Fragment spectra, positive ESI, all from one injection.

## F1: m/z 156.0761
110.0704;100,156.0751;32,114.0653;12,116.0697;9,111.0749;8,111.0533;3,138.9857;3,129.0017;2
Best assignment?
Likely histidine, NC(Cc1c[nH]cn1)C(=O)O (C6H9N3O2, [M+H]+). Likely class: Carboxylic acids and derivatives. Retention time: 1.4 min. Energy setting: 10.
Annotated peaks: 110.0704 C5H8N3+ histidine immonium | 114.0653 C4H8N3O+ (loss of C2H2O) | 116.0697 C5H10NO2+ (loss of CN2) | 156.0751 C6H10N3O2+ precursor
Ranked candidates for C6H9N3O2 [M+H]+: histidine, NC(Cc1c[nH]cn1)C(=O)O: 0.89 | not listed: 0.11

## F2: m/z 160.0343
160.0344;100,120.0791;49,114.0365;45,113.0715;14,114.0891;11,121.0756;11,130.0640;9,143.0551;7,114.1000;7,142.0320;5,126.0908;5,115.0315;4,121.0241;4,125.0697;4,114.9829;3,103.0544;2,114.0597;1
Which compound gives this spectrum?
No annotation. Retention time: 1.5 min. Energy setting: 10.

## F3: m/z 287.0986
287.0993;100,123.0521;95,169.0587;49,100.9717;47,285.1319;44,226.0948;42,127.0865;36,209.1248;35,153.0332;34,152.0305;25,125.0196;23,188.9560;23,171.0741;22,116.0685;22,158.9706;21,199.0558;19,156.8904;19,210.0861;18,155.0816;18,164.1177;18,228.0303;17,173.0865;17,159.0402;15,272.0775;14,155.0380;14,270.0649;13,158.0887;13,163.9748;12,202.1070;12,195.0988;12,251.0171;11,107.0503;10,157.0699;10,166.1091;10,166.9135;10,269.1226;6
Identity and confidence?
Best ion formula, uncertain: C13H16N2NaO4+. Retention time: 1.6 min. Energy setting: 20.5.

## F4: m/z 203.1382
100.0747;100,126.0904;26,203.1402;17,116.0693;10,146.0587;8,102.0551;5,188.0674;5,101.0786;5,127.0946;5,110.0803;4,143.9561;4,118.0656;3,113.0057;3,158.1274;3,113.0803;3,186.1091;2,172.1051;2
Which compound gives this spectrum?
Likely formula C9H18N2O3 ([M+H]+, ion C9H19N2O3+). Likely class: Carboxylic acids and derivatives. A better scan would help confirm this. Retention time: 1.6 min. Energy setting: 14.
Annotated peaks: 100.0747 C5H10NO+ | 102.0551 C4H8NO2+ | 116.0693 C5H10NO2+ (loss of C4H9NO) | 126.0904 C7H12NO+ (loss of C2H7NO2)

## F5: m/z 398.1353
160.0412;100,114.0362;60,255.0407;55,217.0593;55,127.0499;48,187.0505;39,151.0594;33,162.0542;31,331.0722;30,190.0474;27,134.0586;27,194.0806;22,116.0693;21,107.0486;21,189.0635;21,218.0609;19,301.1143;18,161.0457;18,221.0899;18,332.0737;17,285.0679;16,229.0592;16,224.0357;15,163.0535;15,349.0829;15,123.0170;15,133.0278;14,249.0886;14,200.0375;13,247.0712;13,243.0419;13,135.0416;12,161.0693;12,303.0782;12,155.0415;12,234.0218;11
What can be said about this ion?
Best ion formula, uncertain: C17H24N3O6S+. Retention time: 1.4 min. Energy setting: 29.
Annotated peaks: 107.0486 C7H7O+ | 114.0362 C5H8NS+ | 116.0693 C5H10NO2+ | 127.0499 C5H7N2O2+ | 133.0278 C8H5O2+ | 134.0586 C8H8NO+ | 135.0416 C6H5N3O+• | 151.0594 C5H11O5+ | 160.0412 C6H10NO2S+ | 161.0693 C9H9N2O+ | 162.0542 C9H8NO2+ | 194.0806 C10H12NO3+ | 217.0593 C11H9N2O3+ | 221.0899 C11H13N2O3+ | 224.0357 C10H10NO3S+ | 229.0592 C12H9N2O3+ | 243.0419 C9H11N2O4S+ | 247.0712 C15H9N3O+• | 249.0886 C9H17N2O4S+ | 255.0407 C10H11N2O4S+ | 285.0679 C15H13N2O2S+ | 303.0782 C15H15N2O3S+ (loss of C2H9NO3) | 331.0722 C16H15N2O4S+ (loss of CH9NO2) | 349.0829 C16H17N2O5S+ (loss of CH7NO)
Ranked candidates: COC(=O)C(NC(=O)C(N)c1ccc(O)cc1)C1NC(C(=O)O)C(C)(C)S1 as [M+H]+: 0.30 | COC1(NC(=O)Cc2ccccc2O)C(=O)N2C(C(=O)O)C(C)(C)SC21 as [M+NH4]+: 0.07 | COC1(NC(=O)Cc2cccc(O)c2)C(=O)N2C(C(=O)O)C(C)(C)SC21 as [M+NH4]+: 0.03 | COC1(NC(=O)COc2ccccc2)C(=O)N2C(C(=O)O)C(C)(C)SC21 as [M+NH4]+: 0.03 | not listed: 0.57

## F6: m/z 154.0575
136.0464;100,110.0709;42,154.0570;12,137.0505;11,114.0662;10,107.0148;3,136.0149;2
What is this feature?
Best ion formula, uncertain: C4H9N3NaO2+. A better scan would help confirm this. Retention time: 1.3 min. Energy setting: 10.
Annotated peaks: 114.0662 C4H8N3O+ (loss of HNaO) | 136.0464 C4H7N3NaO+ (loss of H2O) | 154.0570 C4H9N3NaO2+ precursor
Ranked candidates for C4H9N3O2 [M+Na]+: Creatine, CN(CC(=O)O)C(=N)N: 0.28 | not listed: 0.72

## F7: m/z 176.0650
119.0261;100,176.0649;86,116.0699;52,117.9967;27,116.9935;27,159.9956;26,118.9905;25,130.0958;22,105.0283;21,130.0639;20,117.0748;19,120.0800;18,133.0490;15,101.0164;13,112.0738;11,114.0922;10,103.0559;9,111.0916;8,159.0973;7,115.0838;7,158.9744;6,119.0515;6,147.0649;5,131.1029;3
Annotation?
No annotation. Retention time: 1.5 min. Energy setting: 12.

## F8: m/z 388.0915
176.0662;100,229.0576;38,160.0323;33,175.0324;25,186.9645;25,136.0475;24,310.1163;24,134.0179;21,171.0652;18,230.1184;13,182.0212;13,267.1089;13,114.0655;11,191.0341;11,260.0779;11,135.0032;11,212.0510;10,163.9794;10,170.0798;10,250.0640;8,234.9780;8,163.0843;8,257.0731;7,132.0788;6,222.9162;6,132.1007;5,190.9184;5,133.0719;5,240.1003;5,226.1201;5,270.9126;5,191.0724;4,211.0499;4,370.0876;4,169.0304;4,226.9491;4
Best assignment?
Candidate ion formulas, none certain: C13H18N5O7S+ (90% of fragment height). Fragments with one fitting formula: 114.0655 C4H8N3O+. Retention time: 1.4 min. Energy setting: 29.

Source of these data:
Sample origin: Homo sapiens
Acquired on: Agilent 6550 QTOF
Material: follicular fluid
Method: RPLC positive mode
Sample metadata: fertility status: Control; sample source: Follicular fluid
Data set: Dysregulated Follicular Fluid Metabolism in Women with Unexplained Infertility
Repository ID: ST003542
